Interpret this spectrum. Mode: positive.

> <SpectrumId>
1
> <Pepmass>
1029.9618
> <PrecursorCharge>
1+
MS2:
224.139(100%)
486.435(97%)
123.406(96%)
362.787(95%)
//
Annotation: Ion formula probably C66H126NO6+. The selected precursor is its M+1 isotope peak. Retention time: 21.8 min. Collision energy 30.

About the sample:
Organism or sample type: Caenorhabditis elegans
Acquired on: Thermo Orbitrap ID-X Tribrid
Genotype: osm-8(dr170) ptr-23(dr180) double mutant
Method: positive mode lipidomics, C18
Medium: NGM plates with OP50, 51 mM NaCl
Time: day 1 adult
Material: whole worms (day 1 adults)
Run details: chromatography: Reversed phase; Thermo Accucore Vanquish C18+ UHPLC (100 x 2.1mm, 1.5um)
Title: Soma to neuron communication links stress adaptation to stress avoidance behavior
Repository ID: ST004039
